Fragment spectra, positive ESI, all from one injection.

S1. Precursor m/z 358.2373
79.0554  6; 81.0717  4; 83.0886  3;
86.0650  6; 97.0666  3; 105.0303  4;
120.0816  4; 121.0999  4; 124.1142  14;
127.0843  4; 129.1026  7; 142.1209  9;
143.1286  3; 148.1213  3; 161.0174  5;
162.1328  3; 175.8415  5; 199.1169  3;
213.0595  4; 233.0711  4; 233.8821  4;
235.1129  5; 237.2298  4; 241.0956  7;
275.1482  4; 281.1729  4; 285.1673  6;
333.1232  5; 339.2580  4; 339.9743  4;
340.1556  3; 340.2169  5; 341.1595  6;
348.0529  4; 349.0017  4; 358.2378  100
Best ion formula, uncertain: C22H32NO3+. Eluted at 263 s.

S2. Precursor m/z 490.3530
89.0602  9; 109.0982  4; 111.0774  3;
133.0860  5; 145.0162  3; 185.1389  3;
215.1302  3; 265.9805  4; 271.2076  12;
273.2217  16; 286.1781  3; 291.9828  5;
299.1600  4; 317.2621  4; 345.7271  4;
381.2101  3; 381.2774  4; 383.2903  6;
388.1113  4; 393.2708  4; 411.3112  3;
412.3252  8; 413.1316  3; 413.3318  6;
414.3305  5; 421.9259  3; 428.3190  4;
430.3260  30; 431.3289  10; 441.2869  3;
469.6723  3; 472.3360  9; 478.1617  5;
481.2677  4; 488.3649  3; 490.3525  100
Best ion formula, uncertain: C29H48NO5+. A better scan would help confirm this. Eluted at 253 s.

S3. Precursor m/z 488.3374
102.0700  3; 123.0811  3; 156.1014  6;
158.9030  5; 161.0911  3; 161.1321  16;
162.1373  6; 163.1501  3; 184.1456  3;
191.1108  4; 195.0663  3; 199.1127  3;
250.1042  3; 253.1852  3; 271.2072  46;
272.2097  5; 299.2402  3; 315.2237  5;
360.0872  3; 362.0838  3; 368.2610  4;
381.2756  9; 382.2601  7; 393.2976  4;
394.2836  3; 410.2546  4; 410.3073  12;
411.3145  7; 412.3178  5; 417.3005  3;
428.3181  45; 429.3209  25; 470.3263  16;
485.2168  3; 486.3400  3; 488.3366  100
The ion is C29H46NO5+. A better scan would help confirm this. Eluted at 266 s.

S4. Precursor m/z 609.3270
89.0597  16; 117.0849  10; 126.0963  10;
148.0764  49 "C9H10NO+"; 150.0916  10 "C9H12NO+"; 157.0940  17;
166.0859  88 "C9H12NO2+"; 167.0901  11; 168.0845  13;
168.1042  20; 177.1148  18; 200.1154  12;
210.1163  14; 219.1405  11; 273.1579  30 "C16H21N2O2+";
275.1718  20 "C11H23N4O4+"; 289.1810  12 "C18H25O3+"; 291.1715  100;
292.1759  20; 293.1853  35 "C16H25N2O3+"; 294.1858  17;
298.1183  11 "C16H16N3O3+"; 299.1380  24 "C17H19N2O3+"; 303.1664  10 "C12H23N4O5+";
342.1597  12 "C22H20N3O+"; 359.1483  11; 407.2204  12 "C26H31O4+";
484.2373  10 "C30H32N2O4+•"; 503.3108  13; 523.3140  10;
553.3278  11 "C32H45N2O6+ (CN2O lost)"; 589.2915  22; 590.3035  10;
607.3119  45; 607.3787  10; 609.3249  47 "C33H45N4O7+ precursor"
Ion C33H45N4O7+, likely [M+H]+ of C33H44N4O7; structure open. Class: Tetrapyrroles and derivatives. A better scan would help confirm this. Confidence 0.79. Eluted at 254 s.
Ranked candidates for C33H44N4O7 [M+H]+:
CCC1=C(C)C(Cc2[nH]c(Cc3[nH]c(CC4NC(=O)C(C)=C4CCO)c(C)c3CCC(=O)O)c(CCC(=O)O)c2C)NC1=O (0.22)
CC=C1C(=O)NC(Cc2[nH]c(Cc3[nH]c(=CC4NC(=O)C(C)C4CC)c(=CO)c3CCC(=O)O)c(CCC(=O)O)c2C)C1C (0.03)
CCC1C(=O)NC(Cc2[nH]c(Cc3[nH]c(C=C4NC(=O)C(C)C4CC)c(C)c3CCC(=O)O)c(CCC(=O)O)c2C)C1=CO (0.03)
none of these (0.72)

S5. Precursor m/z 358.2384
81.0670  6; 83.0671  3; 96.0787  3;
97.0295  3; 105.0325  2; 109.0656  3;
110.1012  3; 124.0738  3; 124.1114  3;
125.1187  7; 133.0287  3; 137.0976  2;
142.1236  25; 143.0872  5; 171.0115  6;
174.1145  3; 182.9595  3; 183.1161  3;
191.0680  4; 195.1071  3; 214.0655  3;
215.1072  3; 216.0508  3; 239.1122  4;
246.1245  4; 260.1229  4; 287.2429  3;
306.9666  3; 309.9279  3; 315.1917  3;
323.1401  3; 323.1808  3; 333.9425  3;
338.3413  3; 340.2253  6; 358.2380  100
Best ion formula, uncertain: C22H32NO3+. A better scan would help confirm this. Eluted at 262 s.

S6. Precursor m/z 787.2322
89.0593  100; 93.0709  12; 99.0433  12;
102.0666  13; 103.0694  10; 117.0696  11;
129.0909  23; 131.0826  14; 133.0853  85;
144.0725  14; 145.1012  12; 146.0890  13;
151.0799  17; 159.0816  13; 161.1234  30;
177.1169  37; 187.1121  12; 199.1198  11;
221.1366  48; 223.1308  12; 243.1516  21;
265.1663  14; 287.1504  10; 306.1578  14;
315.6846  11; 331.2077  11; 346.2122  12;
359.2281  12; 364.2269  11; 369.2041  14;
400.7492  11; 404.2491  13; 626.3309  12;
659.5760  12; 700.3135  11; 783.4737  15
By mass alone: 145.1012 C11H13+, 117.0696 C9H9+, 89.0593 C4H9O2+. Often a marker: 89.0593 (polyethylene glycol unit); isomers are possible. Eluted at 259 s.

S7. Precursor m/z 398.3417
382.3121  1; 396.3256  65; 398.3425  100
Best ion formula, uncertain: C27H44NO+. Eluted at 259 s.

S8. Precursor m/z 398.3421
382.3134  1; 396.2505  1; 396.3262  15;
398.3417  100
The ion is C27H44NO+. Eluted at 265 s.

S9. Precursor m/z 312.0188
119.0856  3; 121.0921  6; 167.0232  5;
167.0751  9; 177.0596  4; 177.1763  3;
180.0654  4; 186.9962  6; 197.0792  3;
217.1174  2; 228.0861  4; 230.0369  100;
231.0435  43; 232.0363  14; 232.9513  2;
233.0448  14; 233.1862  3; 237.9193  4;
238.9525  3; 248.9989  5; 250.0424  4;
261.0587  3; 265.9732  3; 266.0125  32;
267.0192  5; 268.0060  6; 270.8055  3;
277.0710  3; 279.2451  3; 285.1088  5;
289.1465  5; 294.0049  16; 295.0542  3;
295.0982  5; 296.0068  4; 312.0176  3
Precursor loses CH2O2 to 266.0125. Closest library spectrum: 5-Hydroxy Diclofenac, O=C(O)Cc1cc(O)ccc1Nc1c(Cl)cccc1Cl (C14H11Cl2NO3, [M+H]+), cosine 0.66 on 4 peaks; too weak to name it. Eluted at 265 s.

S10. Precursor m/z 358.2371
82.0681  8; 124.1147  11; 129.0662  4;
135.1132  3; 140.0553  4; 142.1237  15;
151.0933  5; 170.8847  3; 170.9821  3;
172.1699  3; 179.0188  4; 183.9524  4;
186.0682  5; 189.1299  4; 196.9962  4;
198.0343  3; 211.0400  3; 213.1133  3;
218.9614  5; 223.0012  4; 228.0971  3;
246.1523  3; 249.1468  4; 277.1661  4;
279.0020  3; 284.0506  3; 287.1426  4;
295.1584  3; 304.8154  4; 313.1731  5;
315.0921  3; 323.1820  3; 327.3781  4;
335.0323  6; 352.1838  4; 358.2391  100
Best ion formula, uncertain: C22H32NO3+. Eluted at 261 s.

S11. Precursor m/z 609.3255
115.0742  12 "C6H11O2+"; 148.0758  33 "C9H10NO+"; 149.0965  8 "C10H13O+";
150.0907  21 "C9H12NO+"; 165.0754  10 "C6H13O5+"; 166.0860  100 "C9H12NO2+";
167.0894  21; 168.1027  33; 169.1090  17;
180.1013  21 "C10H14NO2+"; 182.0886  11; 199.1185  9 "C8H15N4O2+";
233.1735  10 "C12H25O4+"; 243.1532  8; 273.1618  20 "C21H21+";
274.1811  8 "C17H24NO2+"; 275.1770  10; 291.1718  88 "C19H21N3+•";
293.1874  58 "C19H23N3+•"; 301.1529  16 "C17H21N2O3+"; 341.1548  9 "C24H21O2+";
343.1676  13 "C24H23O2+"; 344.1718  9; 346.1922  14;
357.1494  18 "C24H21O3+"; 358.1496  10; 447.2128  8;
464.2135  8; 465.2318  10 "C22H33N4O7+ (C11H12 lost)"; 466.2274  17;
570.7481  11; 589.3091  33; 592.1483  8;
600.3343  9; 607.3101  30; 609.3282  59 "C33H45N4O7+ precursor"
Ion C33H45N4O7+, likely [M+H]+ of C33H44N4O7; structure open. Confidence 0.80. Eluted at 253 s.

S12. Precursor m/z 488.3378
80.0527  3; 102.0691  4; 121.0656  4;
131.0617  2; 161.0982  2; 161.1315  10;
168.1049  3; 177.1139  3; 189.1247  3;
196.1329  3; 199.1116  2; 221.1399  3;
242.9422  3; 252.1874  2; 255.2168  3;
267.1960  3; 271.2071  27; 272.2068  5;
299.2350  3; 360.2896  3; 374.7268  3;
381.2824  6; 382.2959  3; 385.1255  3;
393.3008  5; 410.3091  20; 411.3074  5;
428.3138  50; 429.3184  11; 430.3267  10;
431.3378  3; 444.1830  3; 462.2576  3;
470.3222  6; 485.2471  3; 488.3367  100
The ion is C29H46NO5+. A better scan would help confirm this. Eluted at 265 s.

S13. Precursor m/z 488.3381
83.0631  3; 87.0417  5; 100.0738  5;
123.0813  4; 125.0780  3; 132.0588  3;
145.1032  5; 149.0901  3; 161.1302  10;
173.0805  3 "C8H13O4+"; 174.1035  3; 175.1409  3;
177.1146  4; 184.1447  4; 209.0979  3;
215.1375  3; 215.1799  3 "C16H23+"; 221.1385  3;
230.0328  4; 271.2056  47 "C19H27O+"; 272.2083  5;
381.2853  9 "C22H39NO4+•"; 382.2836  12 "C26H38O2+•"; 399.2837  4;
403.1593  4; 408.4034  3; 410.3051  8 "C27H40NO2+ (C2H6O3 lost)";
411.3043  12; 418.2503  3; 428.3136  41 "C27H42NO3+ (C2H4O2 lost)";
429.3236  18 "C27H43NO3+•"; 430.3447  3; 470.3262  10 "C29H44NO4+ (H2O lost)";
471.3282  5; 485.2717  4; 488.3365  100 "C29H46NO5+ precursor"
Ion C29H46NO5+, likely [M+H]+ of C29H45NO5; structure open. Class: Steroids and steroid derivatives. Confidence 0.89. Eluted at 267 s.

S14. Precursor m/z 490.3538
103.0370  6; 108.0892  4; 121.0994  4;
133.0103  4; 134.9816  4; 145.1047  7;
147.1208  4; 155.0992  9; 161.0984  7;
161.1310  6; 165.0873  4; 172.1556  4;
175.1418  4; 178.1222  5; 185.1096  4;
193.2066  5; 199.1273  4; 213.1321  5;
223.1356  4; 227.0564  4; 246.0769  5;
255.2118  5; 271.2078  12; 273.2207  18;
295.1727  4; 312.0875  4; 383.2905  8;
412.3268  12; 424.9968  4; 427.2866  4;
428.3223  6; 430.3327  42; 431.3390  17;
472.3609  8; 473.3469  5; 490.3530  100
Best ion formula, uncertain: C29H48NO5+. Eluted at 252 s.

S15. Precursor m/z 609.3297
133.0856  11; 146.0924  12 "C5H12N3O2+"; 148.0759  35 "C9H10NO+";
150.0909  15 "C9H12NO+"; 157.0997  9; 159.0884  8;
166.0876  100; 168.1017  38 "C9H14NO2+"; 177.1137  19;
219.1367  13 "C14H19O2+"; 221.1366  12; 229.1355  8;
231.1487  8 "C14H19N2O+"; 239.1157  9; 245.1311  12 "C19H17+";
250.9466  8; 275.1761  13 "C16H23N2O2+"; 276.1684  10 "C15H22N3O2+";
291.1661  51 "C11H23N4O5+"; 292.1747  18 "C13H26NO6+"; 293.1894  68 "C21H25O+";
299.1396  9 "C17H19N2O3+"; 300.1395  8 "C21H18NO+"; 301.1501  21 "C12H21N4O5+";
341.1463  9; 346.1939  16 "C24H26O2+•"; 391.0008  8;
392.3050  7 "C26H38N3+"; 429.2808  8; 465.2290  9;
466.2369  12 "C31H32NO3+ (C2H13N3O4 lost)"; 491.1450  8; 589.3052  23;
606.8436  8; 607.3080  44; 607.3810  24
Ion C33H45N4O7+, likely [M+H]+ of C33H44N4O7; structure open. Class: Tetrapyrroles and derivatives. A better scan would help confirm this. Confidence 0.80. Eluted at 252 s.
Ranked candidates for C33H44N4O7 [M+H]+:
CCC1=C(C)C(Cc2[nH]c(Cc3[nH]c(CC4NC(=O)C(C)=C4CCO)c(C)c3CCC(=O)O)c(CCC(=O)O)c2C)NC1=O (0.22)
CC=C1C(=O)NC(Cc2[nH]c(Cc3[nH]c(=CC4NC(=O)C(C)C4CC)c(=CO)c3CCC(=O)O)c(CCC(=O)O)c2C)C1C (0.03)
CCC1C(=O)NC(Cc2[nH]c(Cc3[nH]c(C=C4NC(=O)C(C)C4CC)c(C)c3CCC(=O)O)c(CCC(=O)O)c2C)C1=CO (0.03)
none of these (0.72)

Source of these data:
Sample origin: Homo sapiens
MS platform: maXis
Study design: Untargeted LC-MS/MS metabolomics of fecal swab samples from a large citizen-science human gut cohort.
Clinical group: healthy
Material: feces
Extract: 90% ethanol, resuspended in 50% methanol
Project: AmericanGut3K dataset
